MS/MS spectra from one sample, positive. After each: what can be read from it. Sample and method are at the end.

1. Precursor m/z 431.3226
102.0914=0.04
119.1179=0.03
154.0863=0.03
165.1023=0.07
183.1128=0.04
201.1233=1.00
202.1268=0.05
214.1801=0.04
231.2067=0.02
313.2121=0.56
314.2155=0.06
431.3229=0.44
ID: Small ions: 165.1023 C9H13N2O+. Formula candidates: C21H43N4O5+ 0.44. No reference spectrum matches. Retention 3.6 min.

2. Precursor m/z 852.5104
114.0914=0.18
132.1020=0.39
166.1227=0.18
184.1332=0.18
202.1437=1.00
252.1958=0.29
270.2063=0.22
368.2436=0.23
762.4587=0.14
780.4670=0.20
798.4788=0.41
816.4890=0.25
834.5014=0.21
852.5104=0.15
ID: Ion C45H74NO14+, likely [M+H]+ of C45H73NO14; structure open. Retention 3.6 min.
Assigned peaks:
852.5104 precursor
834.5014 C45H72NO13+ loss of H2O
816.4890 C45H70NO12+ loss of 2 H2O
798.4788 C45H68NO11+ loss of 3 H2O
780.4670 C45H66NO10+ loss of H8O4
762.4587 C45H64NO9+ loss of H10O5
368.2436 C20H34NO5+
270.2063 C15H28NO3+
252.1958 C15H26NO2+
202.1437 C10H20NO3+
184.1332 C10H18NO2+
166.1227 C10H16NO+
132.1020 C6H14NO2+
114.0914 C6H12NO+

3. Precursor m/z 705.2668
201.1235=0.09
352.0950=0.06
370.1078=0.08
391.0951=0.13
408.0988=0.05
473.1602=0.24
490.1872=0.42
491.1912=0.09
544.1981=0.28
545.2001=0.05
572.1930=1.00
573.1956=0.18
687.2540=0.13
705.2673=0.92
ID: Formula candidates: C34H42FN2O13+ 0.80; C37H41N2O12+ 0.16. The first would be C34H41FN2O13 as [M+H]+. If C34H42FN2O13+: assigned ions: 687.2540 C34H40FN2O12+, 473.1602 C25H26FO8+, 391.0951 C18H16FN2O7+, 201.1235 C9H17N2O3+. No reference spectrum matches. Retention 3.6 min.

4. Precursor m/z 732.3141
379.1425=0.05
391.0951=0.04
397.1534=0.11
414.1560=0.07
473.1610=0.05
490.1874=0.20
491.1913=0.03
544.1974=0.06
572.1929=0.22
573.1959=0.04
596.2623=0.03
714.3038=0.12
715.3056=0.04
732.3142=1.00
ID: Neutral losses: H2O to 714.3038. No formula scored well. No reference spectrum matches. Retention 3.6 min.

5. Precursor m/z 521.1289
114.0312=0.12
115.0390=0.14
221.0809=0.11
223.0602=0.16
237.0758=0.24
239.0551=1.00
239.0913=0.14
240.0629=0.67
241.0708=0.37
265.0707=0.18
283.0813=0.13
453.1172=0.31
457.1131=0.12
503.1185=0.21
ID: Ion C24H25O13+, likely [M+H]+ of C24H24O13; structure open. Retention 3.7 min.
Assigned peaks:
503.1185 C24H23O12+ loss of H2O
457.1131 C23H21O10+ loss of CH2O2 + H2O
283.0813 C13H15O7+
265.0707 C13H13O6+
241.0708 C11H13O6+
240.0629 C11H12O6+•
239.0913 C12H15O5+
239.0551 C11H11O6+
237.0758 C12H13O5+
223.0602 C11H11O5+
221.0809 C12H13O4+
115.0390 C5H7O3+

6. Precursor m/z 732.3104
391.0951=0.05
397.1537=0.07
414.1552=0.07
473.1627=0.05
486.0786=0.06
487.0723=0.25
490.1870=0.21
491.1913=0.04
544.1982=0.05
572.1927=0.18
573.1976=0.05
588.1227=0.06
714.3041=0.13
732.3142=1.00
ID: No formula scored well. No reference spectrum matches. Retention 3.8 min.

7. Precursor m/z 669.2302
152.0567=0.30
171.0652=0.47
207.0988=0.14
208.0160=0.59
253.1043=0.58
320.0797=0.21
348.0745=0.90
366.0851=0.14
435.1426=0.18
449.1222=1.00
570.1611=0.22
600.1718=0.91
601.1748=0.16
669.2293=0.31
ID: No formula scored well. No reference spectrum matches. Retention 3.8 min.

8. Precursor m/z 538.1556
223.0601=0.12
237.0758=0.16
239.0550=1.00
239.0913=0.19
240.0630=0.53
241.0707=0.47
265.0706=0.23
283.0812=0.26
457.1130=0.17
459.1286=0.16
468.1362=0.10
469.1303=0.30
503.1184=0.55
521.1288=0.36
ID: Ion C24H28NO13+, likely [M+NH4]+ of C24H24O13; structure open. Retention 3.8 min.
Assigned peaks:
521.1288 C24H25O13+ loss of NH3
503.1184 C24H23O12+ loss of H2O + NH3
459.1286 C23H23O10+ loss of CH5NO3
457.1130 C23H21O10+ loss of CH7NO3
283.0812 C13H15O7+
265.0706 C13H13O6+
241.0707 C11H13O6+
240.0630 C11H12O6+•
239.0913 C12H15O5+
239.0550 C11H11O6+
237.0758 C12H13O5+
223.0601 C11H11O5+

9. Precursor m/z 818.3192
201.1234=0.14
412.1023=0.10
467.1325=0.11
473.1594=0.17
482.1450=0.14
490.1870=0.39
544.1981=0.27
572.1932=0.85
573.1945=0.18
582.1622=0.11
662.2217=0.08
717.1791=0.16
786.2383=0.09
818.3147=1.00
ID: No formula scored well. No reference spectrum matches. Retention 3.9 min.

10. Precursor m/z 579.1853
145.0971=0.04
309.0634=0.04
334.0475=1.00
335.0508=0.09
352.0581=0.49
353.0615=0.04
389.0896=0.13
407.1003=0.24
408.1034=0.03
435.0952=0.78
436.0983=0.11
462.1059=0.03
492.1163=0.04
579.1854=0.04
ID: Ion formula probably C26H31N2O13+. Another ion of the same compound would help confirm this. Retention 3.9 min.
Assigned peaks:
579.1854 precursor
435.0952 C23H17NO8+•
352.0581 C19H12O7+•
145.0971 C6H13N2O2+

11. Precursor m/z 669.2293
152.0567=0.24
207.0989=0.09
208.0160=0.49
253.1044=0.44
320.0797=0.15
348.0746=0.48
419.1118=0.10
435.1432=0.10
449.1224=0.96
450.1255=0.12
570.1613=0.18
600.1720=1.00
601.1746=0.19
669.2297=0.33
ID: No formula scored well. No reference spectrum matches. Retention 4.0 min.

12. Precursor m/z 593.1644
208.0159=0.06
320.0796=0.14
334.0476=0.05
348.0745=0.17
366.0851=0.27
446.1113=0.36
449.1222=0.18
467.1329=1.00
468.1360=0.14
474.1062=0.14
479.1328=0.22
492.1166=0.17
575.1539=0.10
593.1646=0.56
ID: Formula candidates: C23H33N2O14S+ 0.17. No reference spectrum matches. Retention 4.1 min.

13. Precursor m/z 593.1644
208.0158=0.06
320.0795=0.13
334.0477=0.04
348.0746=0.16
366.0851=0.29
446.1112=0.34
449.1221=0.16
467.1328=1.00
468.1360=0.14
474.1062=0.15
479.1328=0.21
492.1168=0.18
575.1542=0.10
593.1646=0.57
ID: Formula candidates: C23H33N2O14S+ 0.17. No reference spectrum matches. Retention 4.2 min.

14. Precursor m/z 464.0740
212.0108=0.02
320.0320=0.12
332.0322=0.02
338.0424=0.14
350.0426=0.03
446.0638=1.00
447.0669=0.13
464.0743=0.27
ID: Neutral losses: H2O to 446.0638. Formula candidates: C25H15NNaO7+ 0.75; C22H19KNO8+ 0.22. The first would be C25H15NO7 as [M+Na]+. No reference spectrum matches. Retention 4.3 min.

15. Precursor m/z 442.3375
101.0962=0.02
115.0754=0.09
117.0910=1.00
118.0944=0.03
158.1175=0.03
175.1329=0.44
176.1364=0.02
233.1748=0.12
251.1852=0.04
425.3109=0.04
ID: [M+NH4]+ of C21H44O8, probably PPG (7), CC(O)COC(C)COC(C)COC(C)COC(C)COC(C)COC(C)CO. Retention 4.5 min.
Assigned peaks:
425.3109 C21H45O8+ loss of NH3
251.1852 C12H27O5+
233.1748 C12H25O4+
175.1329 C9H19O3+
117.0910 C6H13O2+
115.0754 C6H11O2+
Ranked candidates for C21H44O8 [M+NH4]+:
PPG (7), CC(O)COC(C)COC(C)COC(C)COC(C)COC(C)COC(C)CO, p=0.76
CC(O)COCC(C)OCC(C)OCC(C)OCC(C)OCC(C)OCC(C)O, p=0.04
something else, p=0.20

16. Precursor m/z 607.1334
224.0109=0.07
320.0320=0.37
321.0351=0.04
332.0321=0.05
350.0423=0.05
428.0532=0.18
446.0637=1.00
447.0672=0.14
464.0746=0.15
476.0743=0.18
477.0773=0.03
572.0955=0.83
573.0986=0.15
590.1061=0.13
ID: Neutral losses: NH3 to 590.1061, H2O + NH3 to 572.0955. No formula scored well. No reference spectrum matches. Retention 4.6 min.

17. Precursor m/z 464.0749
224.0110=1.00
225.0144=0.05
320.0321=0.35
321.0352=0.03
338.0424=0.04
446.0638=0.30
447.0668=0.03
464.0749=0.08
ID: Neutral losses: H2O to 446.0638. Formula candidates: C19H18N3O9S+ 0.33. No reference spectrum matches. Retention 4.7 min.

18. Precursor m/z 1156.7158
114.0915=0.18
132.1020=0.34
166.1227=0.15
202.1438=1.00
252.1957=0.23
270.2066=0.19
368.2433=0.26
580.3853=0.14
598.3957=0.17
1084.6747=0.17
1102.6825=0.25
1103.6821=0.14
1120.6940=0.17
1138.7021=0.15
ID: Neutral losses: H2O to 1138.7021, 2 H2O to 1120.6940, 3 H2O to 1102.6825. Small ions: 166.1227 C10H16NO+, 132.1020 C6H14NO2+, 114.0915 C6H12NO+. No formula scored well. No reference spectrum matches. Retention 4.7 min.

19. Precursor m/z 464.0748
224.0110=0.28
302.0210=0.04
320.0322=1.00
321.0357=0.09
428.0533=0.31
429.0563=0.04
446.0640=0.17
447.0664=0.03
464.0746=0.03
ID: Neutral losses: H2O to 446.0640, 2 H2O to 428.0533. Formula candidates: C25H15NNaO7+ 0.28. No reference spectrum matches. Retention 4.8 min.

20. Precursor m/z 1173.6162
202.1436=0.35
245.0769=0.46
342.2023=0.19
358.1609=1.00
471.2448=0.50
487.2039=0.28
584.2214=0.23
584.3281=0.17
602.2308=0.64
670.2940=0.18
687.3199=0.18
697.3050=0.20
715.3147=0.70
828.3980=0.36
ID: No formula scored well. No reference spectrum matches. Retention 4.8 min.

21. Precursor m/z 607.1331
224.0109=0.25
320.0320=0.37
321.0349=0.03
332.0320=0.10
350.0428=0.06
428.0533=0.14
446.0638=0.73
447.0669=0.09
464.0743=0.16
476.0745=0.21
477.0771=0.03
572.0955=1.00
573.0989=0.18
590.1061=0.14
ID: Neutral losses: NH3 to 590.1061, H2O + NH3 to 572.0955. Formula candidates: C28H28KN2O11+ 0.26. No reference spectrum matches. Retention 4.8 min.

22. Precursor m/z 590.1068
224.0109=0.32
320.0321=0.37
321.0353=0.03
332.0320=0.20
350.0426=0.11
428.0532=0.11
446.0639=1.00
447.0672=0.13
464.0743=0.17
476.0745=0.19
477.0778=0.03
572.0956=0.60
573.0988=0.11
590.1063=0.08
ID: Neutral losses: H2O to 572.0956, C6H10O5 to 428.0532. Formula candidates: C22H22F2N3O14+ 0.21. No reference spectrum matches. Retention 4.8 min.

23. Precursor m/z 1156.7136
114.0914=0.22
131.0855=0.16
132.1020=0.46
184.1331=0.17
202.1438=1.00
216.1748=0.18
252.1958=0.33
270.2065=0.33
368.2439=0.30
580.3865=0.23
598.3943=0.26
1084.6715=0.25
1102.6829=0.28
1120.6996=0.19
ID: Ion formula probably C63H100N3O16+. What was isolated is the M+2 isotope of that ion. Retention 4.8 min.

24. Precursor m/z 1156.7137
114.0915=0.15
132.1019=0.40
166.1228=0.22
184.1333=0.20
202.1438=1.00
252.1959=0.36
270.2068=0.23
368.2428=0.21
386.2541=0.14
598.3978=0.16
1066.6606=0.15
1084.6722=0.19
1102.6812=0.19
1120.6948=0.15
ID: Ion formula probably C63H100N3O16+. What was isolated is the M+2 isotope of that ion. Retention 4.9 min.

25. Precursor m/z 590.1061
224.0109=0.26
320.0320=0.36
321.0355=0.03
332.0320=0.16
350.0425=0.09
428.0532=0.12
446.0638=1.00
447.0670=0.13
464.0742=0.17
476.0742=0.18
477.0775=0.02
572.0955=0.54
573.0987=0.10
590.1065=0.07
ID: Neutral losses: H2O to 572.0955, C6H10O5 to 428.0532. Formula candidates: C22H22F2N3O14+ 0.21. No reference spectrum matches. Retention 4.9 min.

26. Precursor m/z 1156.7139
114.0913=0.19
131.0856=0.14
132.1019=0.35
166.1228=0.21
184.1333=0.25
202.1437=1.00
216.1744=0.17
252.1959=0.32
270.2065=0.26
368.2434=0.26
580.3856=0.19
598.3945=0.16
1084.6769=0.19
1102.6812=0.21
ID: Ion formula probably C63H100N3O16+. What was isolated is the M+2 isotope of that ion. Retention 5.0 min.

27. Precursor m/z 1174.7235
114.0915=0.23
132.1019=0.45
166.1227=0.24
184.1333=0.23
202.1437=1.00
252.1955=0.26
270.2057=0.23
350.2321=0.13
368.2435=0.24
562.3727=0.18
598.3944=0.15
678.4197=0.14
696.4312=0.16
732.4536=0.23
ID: Small ions: 166.1227 C10H16NO+, 132.1019 C6H14NO2+, 114.0915 C6H12NO+. No formula scored well. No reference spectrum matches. Retention 5.0 min.

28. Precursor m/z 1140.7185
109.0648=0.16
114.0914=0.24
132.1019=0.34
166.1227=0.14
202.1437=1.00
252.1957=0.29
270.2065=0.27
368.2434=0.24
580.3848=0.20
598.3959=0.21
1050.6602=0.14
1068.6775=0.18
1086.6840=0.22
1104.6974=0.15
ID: [M+H]+ of C64H101NO16; a weak lead is Linearmycin A, CC(=CC=CC=CC=CCCC=CC(C)C(O)C(C)C(O)C=CC=CC=CC=CC=CCC(O)C(C)C(=O)CC(O)CC(O)CC(O)C=CCC(O)CC(O)CC(O)CC(O)C=CCC(O)C=CCC(O)CC(O)CCCN)C(=O)O or something close to it. Retention 5.1 min.
Assigned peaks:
1104.6974 C64H98NO14+ loss of 2 H2O
1086.6840 C64H96NO13+ loss of 3 H2O
1068.6775 C64H94NO12+ loss of H8O4
1050.6602 C61H94O14+•
368.2434 C20H34NO5+
270.2065 C15H28NO3+
252.1957 C15H26NO2+
202.1437 C10H20NO3+
166.1227 C10H16NO+
132.1019 C6H14NO2+
114.0914 C6H12NO+
109.0648 C7H9O+
Ranked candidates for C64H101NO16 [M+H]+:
Linearmycin A, CC(=CC=CC=CC=CCCC=CC(C)C(O)C(C)C(O)C=CC=CC=CC=CC=CCC(O)C(C)C(=O)CC(O)CC(O)CC(O)C=CCC(O)CC(O)CC(O)CC(O)C=CCC(O)C=CCC(O)CC(O)CCCN)C(=O)O, p=0.11
something else, p=0.89

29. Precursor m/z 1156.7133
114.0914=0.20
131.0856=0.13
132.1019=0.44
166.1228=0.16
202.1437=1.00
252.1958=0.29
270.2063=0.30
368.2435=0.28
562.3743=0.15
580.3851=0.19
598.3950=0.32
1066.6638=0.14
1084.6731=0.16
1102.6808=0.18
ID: Ion formula probably C63H100N3O16+. What was isolated is the M+2 isotope of that ion. Retention 5.1 min.

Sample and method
Source: Streptomyces sp.
Acquired on: Q Exactive
This injection: extract: methanol; time: 14 days; medium: ISP-2 agar; method: C18 reversed phase, positive mode DDA, Q Exactive; material: culture extract
Dataset: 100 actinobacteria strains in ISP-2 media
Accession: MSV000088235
